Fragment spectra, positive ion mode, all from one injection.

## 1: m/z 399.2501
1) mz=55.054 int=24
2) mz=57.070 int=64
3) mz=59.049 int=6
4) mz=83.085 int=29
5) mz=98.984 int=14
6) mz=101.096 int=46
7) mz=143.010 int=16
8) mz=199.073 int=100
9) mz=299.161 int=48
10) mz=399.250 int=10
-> [M+H]+ of C18H39O7P, probably Tri(butoxyethyl)phosphate, CCCCOCCOP(=O)(OCCOCCCC)OCCOCCCC. Class: Organic phosphoric acids and derivatives. Retention time: 6.7 min.
Possible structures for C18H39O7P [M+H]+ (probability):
Tri(butoxyethyl)phosphate, CCCCOCCOP(=O)(OCCOCCCC)OCCOCCCC 80%
other 20%
Peaks:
55.054 C4H7+
57.070 C4H9+ (*CCCC)
59.049 C3H7O+
83.085 C6H11+
98.984 H4O4P+
101.096 C6H13O+ (*CCOCCCC)
143.010 C2H8O5P+
199.073 C6H16O5P+
299.161 C12H28O6P+ (*OP(=O)(OCCOCCCC)OCCOCCCC)
399.250 C18H40O7P+ (precursor)

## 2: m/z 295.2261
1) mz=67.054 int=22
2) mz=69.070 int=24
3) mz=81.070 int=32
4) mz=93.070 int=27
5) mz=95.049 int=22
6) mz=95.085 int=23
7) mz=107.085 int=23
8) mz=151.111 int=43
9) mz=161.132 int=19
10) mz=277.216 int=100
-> C18H31O3+; most likely C18H30O3 as [M+H]+. No structure assigned. Class: Fatty Acyls. Retention time: 6.8 min.
Peaks:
67.054 C5H7+
69.070 C5H9+
81.070 C6H9+
93.070 C7H9+
95.049 C6H7O+
95.085 C7H11+
107.085 C8H11+ (loss of C10H20O3)
151.111 C10H15O+ (loss of C8H16O2)
161.132 C12H17+ (loss of C6H14O3)
277.216 C18H29O2+ (loss of H2O)

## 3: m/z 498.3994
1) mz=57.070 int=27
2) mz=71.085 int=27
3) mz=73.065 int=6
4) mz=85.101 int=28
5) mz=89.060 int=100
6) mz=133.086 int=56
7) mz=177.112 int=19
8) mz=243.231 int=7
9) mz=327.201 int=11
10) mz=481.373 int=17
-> [M+NH4]+ of C25H52O8; a weak lead is CCCCCCCCCCCOCCOCCOCCOCCOCCOCCOCCO or something close to it. Class: Organooxygen compounds. Retention time: 6.9 min.
Possible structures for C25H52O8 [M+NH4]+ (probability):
CCCCCCCCCCCOCCOCCOCCOCCOCCOCCOCCO 54%
other 46%
Peaks:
57.070 C4H9+
71.085 C5H11+
73.065 C4H9O+
85.101 C6H13+
89.060 C4H9O2+
133.086 C6H13O3+
177.112 C8H17O4+
243.231 C15H31O2+
327.201 C14H31O8+ (loss of C11H25N)
481.373 C25H53O8+ (loss of NH3)

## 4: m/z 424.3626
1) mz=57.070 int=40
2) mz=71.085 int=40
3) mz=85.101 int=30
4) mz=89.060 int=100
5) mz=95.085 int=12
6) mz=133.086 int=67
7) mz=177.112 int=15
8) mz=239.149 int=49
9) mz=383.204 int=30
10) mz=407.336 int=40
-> [M+NH4]+ of C22H46O6; a weak lead is Laureth-5, CCCCCCCCCCCCOCCOCCOCCOCCOCCO or something close to it. Class: Organooxygen compounds. A better scan would help confirm this. Retention time: 7.0 min.
Possible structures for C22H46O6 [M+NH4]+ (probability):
Laureth-5, CCCCCCCCCCCCOCCOCCOCCOCCOCCO 57%
other 43%
Peaks:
57.070 C4H9+
71.085 C5H11+
85.101 C6H13+
95.085 C7H11+
239.149 C10H23O6+ (loss of C12H27N)
407.336 C22H47O6+ (loss of NH3)

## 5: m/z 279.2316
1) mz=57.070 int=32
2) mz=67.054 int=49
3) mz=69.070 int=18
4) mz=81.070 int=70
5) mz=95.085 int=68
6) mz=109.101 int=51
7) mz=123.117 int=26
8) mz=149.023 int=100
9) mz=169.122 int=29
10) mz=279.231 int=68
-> Composition C18H31O2+; not identified further. Class: Fatty Acyls. Retention time: 7.0 min.
Peaks:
57.070 C4H9+
67.054 C5H7+
69.070 C5H9+
81.070 C6H9+ (loss of C12H22O2)
95.085 C7H11+ (loss of C11H20O2)
109.101 C8H13+ (loss of C10H18O2)
123.117 C9H15+ (loss of C9H16O2)
169.122 C10H17O2+ (loss of C8H14)
279.231 C18H31O2+ (precursor)

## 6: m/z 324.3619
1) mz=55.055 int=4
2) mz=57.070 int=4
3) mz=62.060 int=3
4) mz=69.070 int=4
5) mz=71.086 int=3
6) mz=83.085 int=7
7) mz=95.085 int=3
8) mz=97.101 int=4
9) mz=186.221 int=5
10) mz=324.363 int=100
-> C22H46N+; most likely C22H46N as [M]+. No structure assigned. Retention time: 7.1 min.
Possible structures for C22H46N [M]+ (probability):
C=CCCCCCCCC[N+](C)(C)CCCCCCCCCC (in silico) 19%
other 81%
Peaks:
55.055 C4H7+
57.070 C4H9+
69.070 C5H9+
71.086 C5H11+
83.085 C6H11+
95.085 C7H11+
97.101 C7H13+
186.221 C12H28N+ (loss of C10H18)
324.363 C22H46N+ (precursor)

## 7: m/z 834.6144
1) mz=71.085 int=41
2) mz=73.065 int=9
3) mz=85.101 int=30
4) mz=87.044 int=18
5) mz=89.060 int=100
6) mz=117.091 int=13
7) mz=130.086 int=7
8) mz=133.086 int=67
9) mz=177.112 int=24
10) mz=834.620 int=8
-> [M+NH4]+ of C41H84O15; a weak lead is CCCCCCCCCCCCCOCCOCCOCCOCCOCCOCCOCCOCCOCCOCCOCCOCCOCCOCCO or something close to it. Class: Organooxygen compounds. Retention time: 7.1 min.
Possible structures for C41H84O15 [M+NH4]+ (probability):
CCCCCCCCCCCCCOCCOCCOCCOCCOCCOCCOCCOCCOCCOCCOCCOCCOCCOCCO 37%
CC(C)CCCCCCCCCCOCCOCCOCCOCCOCCOCCOCCOCCOCCOCCOCCOCCOCCOCCO 5%
other 58%
Peaks:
71.085 C5H11+
73.065 C4H9O+
85.101 C6H13+
87.044 C4H7O2+
89.060 C4H9O2+
117.091 C6H13O2+
133.086 C6H13O3+
177.112 C8H17O4+
834.620 C41H88NO15+ (precursor)

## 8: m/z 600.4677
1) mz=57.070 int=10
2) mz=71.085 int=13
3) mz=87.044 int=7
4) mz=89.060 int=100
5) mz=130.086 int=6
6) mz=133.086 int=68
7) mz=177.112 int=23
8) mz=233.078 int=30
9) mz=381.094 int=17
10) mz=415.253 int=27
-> Likely Polidocanol, CCCCCCCCCCCCOCCOCCOCCOCCOCCOCCOCCOCCOCCO or a close isomer (C30H62O10, [M+NH4]+). Class: Organooxygen compounds. Retention time: 7.1 min.
Possible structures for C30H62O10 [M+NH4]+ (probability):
Polidocanol, CCCCCCCCCCCCOCCOCCOCCOCCOCCOCCOCCOCCOCCO 83%
other 17%
Peaks:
57.070 C4H9+
71.085 C5H11+
87.044 C4H7O2+
89.060 C4H9O2+
133.086 C6H13O3+
177.112 C8H17O4+
415.253 C18H39O10+ (loss of C12H27N)

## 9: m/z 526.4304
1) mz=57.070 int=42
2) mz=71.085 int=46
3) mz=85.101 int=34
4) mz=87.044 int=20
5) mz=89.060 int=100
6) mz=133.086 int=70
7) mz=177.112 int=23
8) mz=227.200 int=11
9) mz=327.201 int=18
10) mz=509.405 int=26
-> [M+NH4]+ of C27H56O8; a weak lead is CCCCCCCCCCCCCOCCOCCOCCOCCOCCOCCOCCO or something close to it. Retention time: 7.2 min.
Possible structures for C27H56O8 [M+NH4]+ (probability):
CCCCCCCCCCCCCOCCOCCOCCOCCOCCOCCOCCO 67%
CC(C)CCCCCCCCCCOCCOCCOCCOCCOCCOCCOCCO 4%
other 29%
Peaks:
57.070 C4H9+
71.085 C5H11+
85.101 C6H13+
87.044 C4H7O2+
227.200 C14H27O2+
327.201 C14H31O8+ (loss of C13H29N)
509.405 C27H57O8+ (loss of NH3)

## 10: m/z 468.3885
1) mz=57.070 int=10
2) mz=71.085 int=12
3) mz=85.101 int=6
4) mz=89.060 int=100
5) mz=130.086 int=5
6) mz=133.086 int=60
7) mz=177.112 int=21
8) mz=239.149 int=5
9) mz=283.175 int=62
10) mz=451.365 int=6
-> C24H54NO7+; most likely C24H50O7 as [M+NH4]+. No structure assigned. Retention time: 7.2 min.
Possible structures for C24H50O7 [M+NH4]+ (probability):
Hexaethylene glycol monododecyl ether, CCCCCCCCCCCCOCCOCCOCCOCCOCCOCCO 38%
CCCCCCCCCCC(C)OCCOCCOCCOCCOCCOCCO (in silico) 5%
other 57%
Peaks:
57.070 C4H9+
71.085 C5H11+
85.101 C6H13+
239.149 C10H23O6+
283.175 C12H27O7+ (loss of C12H27N)

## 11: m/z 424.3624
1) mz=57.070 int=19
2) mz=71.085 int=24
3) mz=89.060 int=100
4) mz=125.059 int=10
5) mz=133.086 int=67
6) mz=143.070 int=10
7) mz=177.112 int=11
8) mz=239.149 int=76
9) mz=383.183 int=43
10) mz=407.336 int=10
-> [M+NH4]+ of C22H46O6; a weak lead is Laureth-5, CCCCCCCCCCCCOCCOCCOCCOCCOCCO or something close to it. Class: Organooxygen compounds. Retention time: 7.2 min.
Possible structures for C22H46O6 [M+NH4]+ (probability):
Laureth-5, CCCCCCCCCCCCOCCOCCOCCOCCOCCO 61%
other 39%
Peaks:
57.070 C4H9+
71.085 C5H11+
125.059 C7H9O2+
143.070 C7H11O3+
239.149 C10H23O6+ (loss of C12H27N)
407.336 C22H47O6+ (loss of NH3)

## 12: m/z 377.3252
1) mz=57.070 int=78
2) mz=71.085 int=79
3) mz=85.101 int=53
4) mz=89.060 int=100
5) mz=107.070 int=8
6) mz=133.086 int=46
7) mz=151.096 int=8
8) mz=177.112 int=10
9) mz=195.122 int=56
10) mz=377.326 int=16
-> [M+H]+ of C21H44O5; a weak lead is 2-[2-[2-(2-tridecoxyethoxy)ethoxy]ethoxy]ethanol, CCCCCCCCCCCCCOCCOCCOCCOCCO or something close to it. Class: Organooxygen compounds. Retention time: 7.3 min.
Possible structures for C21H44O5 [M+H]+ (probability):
2-[2-[2-(2-tridecoxyethoxy)ethoxy]ethoxy]ethanol, CCCCCCCCCCCCCOCCOCCOCCOCCO 58%
other 42%
Peaks:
57.070 C4H9+
71.085 C5H11+
85.101 C6H13+
107.070 C4H11O3+
151.096 C6H15O4+
195.122 C8H19O5+ (loss of C13H26)
377.326 C21H45O5+ (precursor)

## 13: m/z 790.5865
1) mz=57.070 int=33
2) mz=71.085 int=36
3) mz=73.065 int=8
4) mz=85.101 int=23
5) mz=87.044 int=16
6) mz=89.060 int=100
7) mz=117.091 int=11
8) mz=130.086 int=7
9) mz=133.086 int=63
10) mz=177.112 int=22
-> C39H84NO14+; most likely C39H80O14 as [M+NH4]+. No structure assigned. Retention time: 7.3 min.
Possible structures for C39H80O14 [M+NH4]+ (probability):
CCCCCCCCCCCCCOCCOCCOCCOCCOCCOCCOCCOCCOCCOCCOCCOCCOCCO 26%
CC(C)CCCCCCCCCCOCCOCCOCCOCCOCCOCCOCCOCCOCCOCCOCCOCCOCCO 5%
other 69%
Peaks:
57.070 C4H9+
71.085 C5H11+
73.065 C4H9O+
85.101 C6H13+
87.044 C4H7O2+
89.060 C4H9O2+
117.091 C6H13O2+
133.086 C6H13O3+
177.112 C8H17O4+

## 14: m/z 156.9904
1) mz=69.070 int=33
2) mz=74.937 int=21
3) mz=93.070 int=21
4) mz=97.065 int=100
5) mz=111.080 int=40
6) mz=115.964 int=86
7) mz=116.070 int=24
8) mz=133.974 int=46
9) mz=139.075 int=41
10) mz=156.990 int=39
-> Reads as inorganic or metal-containing ion. A better scan would help confirm this. Retention time: 7.5 min.

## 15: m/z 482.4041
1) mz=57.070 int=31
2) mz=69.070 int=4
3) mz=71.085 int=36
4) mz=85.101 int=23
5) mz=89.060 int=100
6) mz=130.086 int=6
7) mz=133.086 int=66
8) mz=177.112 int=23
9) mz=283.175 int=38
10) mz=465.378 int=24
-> C25H56NO7+; most likely C25H52O7 as [M+NH4]+. No structure assigned. Retention time: 7.5 min.
Possible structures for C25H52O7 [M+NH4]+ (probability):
CCCCCCCCCCCCCOCCOCCOCCOCCOCCOCCO 28%
CCCCCCCCCCCC(C)OCCOCCOCCOCCOCCOCCO (in silico) 6%
other 66%
Peaks:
57.070 C4H9+
69.070 C5H9+
71.085 C5H11+
85.101 C6H13+
283.175 C12H27O7+ (loss of C13H29N)
465.378 C25H53O7+ (loss of NH3)

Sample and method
Source given for the study: built environment
Mass spectrometer: Q Exactive
Run details: surface location: building_door_handle; material: metal surface swab; method: C18 positive ESI Q Exactive Plus; setting: teaching building; extract: 50% ethanol
Study: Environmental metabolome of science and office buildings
